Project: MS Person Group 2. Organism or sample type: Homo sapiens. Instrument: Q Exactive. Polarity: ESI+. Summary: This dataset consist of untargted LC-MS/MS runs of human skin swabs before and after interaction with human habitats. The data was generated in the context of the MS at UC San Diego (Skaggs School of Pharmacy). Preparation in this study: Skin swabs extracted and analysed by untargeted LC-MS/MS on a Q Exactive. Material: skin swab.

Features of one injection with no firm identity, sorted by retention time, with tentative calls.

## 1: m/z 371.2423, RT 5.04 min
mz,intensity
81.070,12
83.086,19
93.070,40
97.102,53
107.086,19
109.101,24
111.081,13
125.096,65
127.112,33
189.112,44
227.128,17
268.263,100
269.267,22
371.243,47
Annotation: Likely formula C20H34O6 ([M+H]+, ion C20H35O6+).
Peak assignments: 371.243: C20H35O6+ precursor; 227.128: C12H19O4+ (C8H16O2 lost); 189.112: C9H17O4+ (C11H18O2 lost); 127.112: C8H15O+; 111.081: C7H11O+; 109.101: C8H13+; 107.086: C8H11+; 97.102: C7H13+; 93.070: C7H9+; 83.086: C6H11+; 81.070: C6H9+

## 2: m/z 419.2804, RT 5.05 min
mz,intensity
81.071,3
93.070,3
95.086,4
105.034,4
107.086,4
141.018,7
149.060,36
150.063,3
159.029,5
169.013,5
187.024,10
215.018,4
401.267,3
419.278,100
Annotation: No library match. Candidate ion formulas, none certain: C25H39O5+ (score 0.82, explains 83%). Under C25H39O5+: main product ions: 401.267 C25H37O4+, 169.013 C7H5O5+, 159.029 C6H7O5+, 149.060 C9H9O2+, 141.018 C6H5O4+, 107.086 C8H11+, 105.034 C7H5O+, 95.086 C7H11+, 93.070 C7H9+, 81.071 C6H9+.

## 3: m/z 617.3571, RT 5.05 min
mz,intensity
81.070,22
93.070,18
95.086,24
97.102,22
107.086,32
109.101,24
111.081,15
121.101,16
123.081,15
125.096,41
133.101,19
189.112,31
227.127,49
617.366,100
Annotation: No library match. No confident formula. Small ions: 133.101 C10H13+, 111.081 C7H11O+, 109.101 C8H13+, 107.086 C8H11+, 97.102 C7H13+, 95.086 C7H11+, 93.070 C7H9+, 81.070 C6H9+.

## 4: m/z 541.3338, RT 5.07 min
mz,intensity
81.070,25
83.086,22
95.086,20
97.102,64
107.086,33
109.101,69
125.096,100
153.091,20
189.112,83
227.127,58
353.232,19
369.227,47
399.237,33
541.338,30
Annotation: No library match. Candidate ion formulas, none certain: C27H50NaO9+ (score 0.38, explains 100%). Small ions: 109.101 C8H13+, 107.086 C8H11+, 97.102 C7H13+, 95.086 C7H11+, 83.086 C6H11+, 81.070 C6H9+.

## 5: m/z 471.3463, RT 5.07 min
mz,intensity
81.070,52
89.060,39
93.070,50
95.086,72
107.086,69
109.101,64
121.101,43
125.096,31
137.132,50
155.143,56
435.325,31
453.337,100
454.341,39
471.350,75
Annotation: Likely formula C30H46O4 ([M+H]+, ion C30H47O4+).
Ranked candidates for C30H46O4 [M+H]+: CC(C)C(=O)CCC(C)C1CCC2(C)C3=C(C(=O)CC12C)C1(C)CCC(O)C(C)(C)C1CC3=O (0.11); 11-Keto-beta-boswellic acid, CC1CCC2(C)CCC3(C)C(=CC(=O)C4C5(C)CCC(O)C(C)(C(=O)O)C5CCC43C)C2C1C (0.04); not listed (0.85)
Peak assignments: 471.350: C30H47O4+ precursor; 453.337: C30H45O3+ (H2O lost); 435.325: C30H43O2+ (2 H2O lost); 155.143: C10H19O+; 137.132: C10H17+; 109.101: C8H13+; 107.086: C8H11+; 95.086: C7H11+; 93.070: C7H9+; 81.070: C6H9+

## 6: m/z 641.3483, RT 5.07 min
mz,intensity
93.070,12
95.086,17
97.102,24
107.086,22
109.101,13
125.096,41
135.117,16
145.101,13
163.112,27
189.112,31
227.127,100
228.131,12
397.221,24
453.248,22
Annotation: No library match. No confident formula. Small ions: 145.101 C11H13+, 135.117 C10H15+, 109.101 C8H13+, 107.086 C8H11+, 97.102 C7H13+, 95.086 C7H11+, 93.070 C7H9+.

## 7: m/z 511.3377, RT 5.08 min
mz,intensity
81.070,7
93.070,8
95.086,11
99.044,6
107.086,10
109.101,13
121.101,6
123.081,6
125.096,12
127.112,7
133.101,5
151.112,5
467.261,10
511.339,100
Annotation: Best ion formula, uncertain: C30H48NaO5+.
Peak assignments: 511.339: C30H48NaO5+ precursor; 151.112: C10H15O+; 133.101: C10H13+; 127.112: C8H15O+; 109.101: C8H13+; 107.086: C8H11+; 99.044: C5H7O2+; 95.086: C7H11+; 93.070: C7H9+; 81.070: C6H9+

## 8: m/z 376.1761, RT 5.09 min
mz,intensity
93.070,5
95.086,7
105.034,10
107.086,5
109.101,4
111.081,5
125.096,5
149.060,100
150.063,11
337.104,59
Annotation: Likely Triethylene glycol dibenzoate, O=C(OCCOCCOCCOC(=O)c1ccccc1)c1ccccc1 (C20H22O6, [M+NH4]+).
Ranked candidates for C20H22O6 [M+NH4]+: Triethylene glycol dibenzoate, O=C(OCCOCCOCCOC(=O)c1ccccc1)c1ccccc1 (0.86); not listed (0.14)
Peak assignments: 149.060: C9H9O2+; 111.081: C7H11O+; 109.101: C8H13+; 107.086: C8H11+; 105.034: C7H5O+ benzoyl; 95.086: C7H11+; 93.070: C7H9+

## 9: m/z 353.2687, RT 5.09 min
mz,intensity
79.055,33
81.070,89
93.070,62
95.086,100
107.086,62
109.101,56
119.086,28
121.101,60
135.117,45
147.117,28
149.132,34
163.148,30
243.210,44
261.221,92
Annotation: Tentatively the lipid MG 18:3 (C21H36O4, [M+H]+).
Peak assignments: 261.221: C18H29O+ (C3H8O3 lost); 243.210: C18H27+ (C3H10O4 lost); 163.148: C12H19+ (C9H18O4 lost); 149.132: C11H17+; 147.117: C11H15+; 135.117: C10H15+; 119.086: C9H11+; 109.101: C8H13+; 107.086: C8H11+; 95.086: C7H11+; 93.070: C7H9+; 81.070: C6H9+; 79.055: C6H7+

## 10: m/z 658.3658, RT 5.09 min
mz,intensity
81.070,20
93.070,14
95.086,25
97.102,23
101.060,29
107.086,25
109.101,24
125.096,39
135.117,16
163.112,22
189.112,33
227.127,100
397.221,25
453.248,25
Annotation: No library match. No confident formula. Small ions: 135.117 C10H15+, 109.101 C8H13+, 107.086 C8H11+, 101.060 C5H9O2+, 97.102 C7H13+, 95.086 C7H11+, 93.070 C7H9+, 81.070 C6H9+.

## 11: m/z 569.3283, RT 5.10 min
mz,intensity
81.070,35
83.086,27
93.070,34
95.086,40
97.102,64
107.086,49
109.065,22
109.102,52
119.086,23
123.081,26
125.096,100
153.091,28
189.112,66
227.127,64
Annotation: Best ion formula, uncertain: C28H50NaO10+. The call may need more than this one scan.
Peak assignments: 227.127: C12H19O4+; 189.112: C9H17O4+; 153.091: C9H13O2+; 119.086: C9H11+; 109.102: C8H13+; 109.065: C7H9O+; 107.086: C8H11+; 97.102: C7H13+; 95.086: C7H11+; 93.070: C7H9+; 83.086: C6H11+; 81.070: C6H9+

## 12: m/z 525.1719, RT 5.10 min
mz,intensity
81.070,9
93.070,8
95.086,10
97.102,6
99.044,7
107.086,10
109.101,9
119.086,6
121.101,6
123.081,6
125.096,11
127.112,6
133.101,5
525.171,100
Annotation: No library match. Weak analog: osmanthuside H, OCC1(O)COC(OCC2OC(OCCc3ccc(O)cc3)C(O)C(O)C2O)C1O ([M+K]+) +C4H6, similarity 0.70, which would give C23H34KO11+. Candidate ion formulas, none certain: C23H29N2O12+ (score 0.64, explains 100%). Under C23H29N2O12+: assigned ions: 133.101 C10H13+, 127.112 C8H15O+, 119.086 C9H11+, 109.101 C8H13+, 107.086 C8H11+, 99.044 C5H7O2+, 97.102 C7H13+, 95.086 C7H11+, 93.070 C7H9+, 81.070 C6H9+.

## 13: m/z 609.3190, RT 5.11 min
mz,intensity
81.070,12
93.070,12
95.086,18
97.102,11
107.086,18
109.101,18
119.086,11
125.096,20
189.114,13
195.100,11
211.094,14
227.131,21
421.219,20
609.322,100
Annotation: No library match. No confident formula. Small ions: 119.086 C9H11+, 109.101 C8H13+, 107.086 C8H11+, 97.102 C7H13+, 95.086 C7H11+, 93.070 C7H9+, 81.070 C6H9+.

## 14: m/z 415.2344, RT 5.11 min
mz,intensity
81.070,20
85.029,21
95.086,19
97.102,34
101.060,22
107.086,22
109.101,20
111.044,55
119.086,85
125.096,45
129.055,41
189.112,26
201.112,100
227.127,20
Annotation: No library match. Candidate ion formulas, none certain: C22H31N4O4+ (score 0.27, explains 96%); C21H35O8+ (score 0.09, explains 93%). Small ions: 129.055 C6H9O3+, 119.086 C9H11+, 111.044 C6H7O2+, 109.101 C8H13+, 107.086 C8H11+, 101.060 C5H9O2+, 97.102 C7H13+, 95.086 C7H11+, 85.029 C4H5O2+, 81.070 C6H9+.

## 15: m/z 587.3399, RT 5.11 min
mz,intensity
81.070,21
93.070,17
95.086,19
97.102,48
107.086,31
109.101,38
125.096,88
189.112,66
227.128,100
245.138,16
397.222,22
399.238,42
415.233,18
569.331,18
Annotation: Best ion formula, uncertain: C30H51O11+.
Peak assignments: 569.331: C30H49O10+ (H2O lost); 415.233: C21H35O8+ (C9H16O3 lost); 399.238: C21H35O7+ (C9H16O4 lost); 397.222: C21H33O7+ (C9H18O4 lost); 245.138: C12H21O5+; 227.128: C12H19O4+; 189.112: C9H17O4+; 109.101: C8H13+; 107.086: C8H11+; 97.102: C7H13+; 95.086: C7H11+; 93.070: C7H9+; 81.070: C6H9+

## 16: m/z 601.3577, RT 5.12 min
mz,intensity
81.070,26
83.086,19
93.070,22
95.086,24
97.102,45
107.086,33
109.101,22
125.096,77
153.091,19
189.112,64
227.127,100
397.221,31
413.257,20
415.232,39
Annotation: Best ion formula, uncertain: C31H53O11+. Another ion of the same compound would help confirm this.
Peak assignments: 415.232: C21H35O8+ (C10H18O3 lost); 397.221: C21H33O7+; 227.127: C12H19O4+; 189.112: C9H17O4+; 153.091: C9H13O2+; 109.101: C8H13+; 107.086: C8H11+; 97.102: C7H13+; 95.086: C7H11+; 93.070: C7H9+; 83.086: C6H11+; 81.070: C6H9+

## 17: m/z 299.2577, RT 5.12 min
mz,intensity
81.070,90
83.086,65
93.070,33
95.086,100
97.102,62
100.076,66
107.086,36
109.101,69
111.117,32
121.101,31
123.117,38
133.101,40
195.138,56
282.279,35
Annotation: Likely formula C18H34O3 ([M+H]+, ion C18H35O3+).
Ranked candidates for C18H34O3 [M+H]+: FA 18:1+1O, CCCCCCCCC1OC1CCCCCCCC(=O)O (0.22); not listed (0.78)
Peak assignments: 133.101: C10H13+ (C8H22O3 lost); 123.117: C9H15+ (C9H20O3 lost); 111.117: C8H15+ (C10H20O3 lost); 109.101: C8H13+ (C10H22O3 lost); 107.086: C8H11+ (C10H24O3 lost); 97.102: C7H13+; 95.086: C7H11+; 93.070: C7H9+; 83.086: C6H11+; 81.070: C6H9+

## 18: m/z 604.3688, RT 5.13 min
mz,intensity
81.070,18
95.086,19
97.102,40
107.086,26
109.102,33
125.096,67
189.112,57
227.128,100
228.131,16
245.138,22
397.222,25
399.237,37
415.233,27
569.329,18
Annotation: Best ion formula, uncertain: C30H54NO11+.
Peak assignments: 415.233: C21H35O8+ (C9H19NO3 lost); 399.237: C21H35O7+; 397.222: C21H33O7+; 245.138: C12H21O5+; 227.128: C12H19O4+; 189.112: C9H17O4+; 109.102: C8H13+; 107.086: C8H11+; 97.102: C7H13+; 95.086: C7H11+; 81.070: C6H9+

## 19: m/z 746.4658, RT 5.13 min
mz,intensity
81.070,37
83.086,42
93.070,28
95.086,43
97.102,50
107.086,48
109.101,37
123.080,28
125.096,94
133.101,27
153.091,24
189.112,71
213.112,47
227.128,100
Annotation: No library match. Candidate ion formulas, none certain: C38H68NO13+ (score 0.15, explains 100%). Small ions: 133.101 C10H13+, 109.101 C8H13+, 107.086 C8H11+, 97.102 C7H13+, 95.086 C7H11+, 93.070 C7H9+, 83.086 C6H11+, 81.070 C6H9+.

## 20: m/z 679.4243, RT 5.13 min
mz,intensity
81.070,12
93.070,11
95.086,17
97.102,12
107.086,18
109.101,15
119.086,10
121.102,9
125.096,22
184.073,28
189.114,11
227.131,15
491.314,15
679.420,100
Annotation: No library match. No confident formula. Small ions: 119.086 C9H11+, 109.101 C8H13+, 107.086 C8H11+, 97.102 C7H13+, 95.086 C7H11+, 93.070 C7H9+, 81.070 C6H9+.

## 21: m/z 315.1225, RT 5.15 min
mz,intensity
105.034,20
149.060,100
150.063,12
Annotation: Likely Diethylene glycol dibenzoate, O=C(OCCOCCOC(=O)c1ccccc1)c1ccccc1 or a close isomer (C18H18O5, [M+H]+).
Ranked candidates for C18H18O5 [M+H]+: Diethylene glycol dibenzoate, O=C(OCCOCCOC(=O)c1ccccc1)c1ccccc1 (0.42); not listed (0.58)
Peak assignments: 149.060: C9H9O2+ (C9H10O3 lost); 105.034: C7H5O+

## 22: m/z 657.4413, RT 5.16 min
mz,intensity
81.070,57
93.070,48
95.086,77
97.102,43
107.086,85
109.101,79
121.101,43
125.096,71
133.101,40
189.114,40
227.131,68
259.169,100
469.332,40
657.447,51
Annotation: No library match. No confident formula. Small ions: 133.101 C10H13+, 109.101 C8H13+, 107.086 C8H11+, 97.102 C7H13+, 95.086 C7H11+, 93.070 C7H9+, 81.070 C6H9+.

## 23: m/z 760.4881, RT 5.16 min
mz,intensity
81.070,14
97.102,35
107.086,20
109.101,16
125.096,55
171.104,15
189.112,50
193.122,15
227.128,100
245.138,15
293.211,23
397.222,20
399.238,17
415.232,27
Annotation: Likely formula C39H66O13 ([M+NH4]+, ion C39H70NO13+).
Peak assignments: 415.232: C21H35O8+; 399.238: C21H35O7+; 397.222: C21H33O7+; 293.211: C18H29O3+; 245.138: C12H21O5+; 227.128: C12H19O4+; 193.122: C12H17O2+; 189.112: C9H17O4+; 171.104: C12H13N+•; 109.101: C8H13+; 107.086: C8H11+; 97.102: C7H13+; 81.070: C6H9+

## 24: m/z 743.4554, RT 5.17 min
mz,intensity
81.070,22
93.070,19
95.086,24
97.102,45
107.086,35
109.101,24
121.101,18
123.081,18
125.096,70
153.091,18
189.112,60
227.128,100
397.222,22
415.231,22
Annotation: Best ion formula, uncertain: C39H67O13+. Another ion of the same compound would help confirm this.
Peak assignments: 415.231: C21H35O8+; 397.222: C21H33O7+; 227.128: C12H19O4+; 189.112: C9H17O4+; 153.091: C9H13O2+; 109.101: C8H13+; 107.086: C8H11+; 97.102: C7H13+; 95.086: C7H11+; 93.070: C7H9+; 81.070: C6H9+

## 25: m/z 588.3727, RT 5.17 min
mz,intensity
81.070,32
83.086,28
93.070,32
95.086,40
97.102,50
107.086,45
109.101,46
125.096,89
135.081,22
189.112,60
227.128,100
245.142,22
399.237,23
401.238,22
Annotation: Best ion formula, uncertain: C30H54NO10+. This scan alone may not settle the call.
Peak assignments: 401.238: C17H37O10+ (C13H17N lost); 399.237: C21H35O7+ (C9H19NO3 lost); 245.142: C15H19NO2+•; 227.128: C12H19O4+; 189.112: C9H17O4+; 109.101: C8H13+; 107.086: C8H11+; 97.102: C7H13+; 95.086: C7H11+; 93.070: C7H9+; 83.086: C6H11+; 81.070: C6H9+

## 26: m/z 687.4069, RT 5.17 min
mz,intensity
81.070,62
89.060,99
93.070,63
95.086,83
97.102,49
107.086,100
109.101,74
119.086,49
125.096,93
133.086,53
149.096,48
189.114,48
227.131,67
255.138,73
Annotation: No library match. Candidate ion formulas, none certain: C34H59N2O12+ (score 0.12, explains 96%). Small ions: 149.096 C10H13O+, 133.086 C6H13O3+, 119.086 C9H11+, 109.101 C8H13+, 107.086 C8H11+, 97.102 C7H13+, 95.086 C7H11+, 93.070 C7H9+, 89.060 C4H9O2+, 81.070 C6H9+. Often a marker: 133.086 (polyethylene glycol unit), 89.060 (polyethylene glycol unit); isomers are possible.

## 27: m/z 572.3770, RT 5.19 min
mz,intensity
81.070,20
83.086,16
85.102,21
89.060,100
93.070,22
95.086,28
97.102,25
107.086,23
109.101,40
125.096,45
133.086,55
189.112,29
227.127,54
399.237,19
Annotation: Best ion formula, uncertain: C30H54NO9+. The call may need more than this one scan.
Peak assignments: 399.237: C21H35O7+ (C9H19NO2 lost); 227.127: C12H19O4+; 189.112: C9H17O4+; 133.086: C6H13O3+; 109.101: C8H13+; 107.086: C8H11+; 97.102: C7H13+; 95.086: C7H11+; 93.070: C7H9+; 89.060: C4H9O2+; 85.102: C6H13+; 83.086: C6H11+; 81.070: C6H9+

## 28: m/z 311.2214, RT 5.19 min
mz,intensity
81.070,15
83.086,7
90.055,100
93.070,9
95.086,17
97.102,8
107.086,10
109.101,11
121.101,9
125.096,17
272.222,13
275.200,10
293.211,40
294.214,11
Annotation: Likely formula C18H30O4 ([M+H]+, ion C18H31O4+). Some main peaks are unassigned, so the spectrum may be mixed.

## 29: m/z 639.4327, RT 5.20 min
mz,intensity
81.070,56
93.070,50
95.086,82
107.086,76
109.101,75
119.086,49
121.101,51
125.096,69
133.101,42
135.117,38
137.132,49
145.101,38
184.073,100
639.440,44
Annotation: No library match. Candidate ion formulas, none certain: C31H64N2O9P+ (score 0.09, explains 96%). Small ions: 145.101 C11H13+, 137.132 C10H17+, 135.117 C10H15+, 133.101 C10H13+, 119.086 C9H11+, 109.101 C8H13+, 107.086 C8H11+, 95.086 C7H11+, 93.070 C7H9+, 81.070 C6H9+.
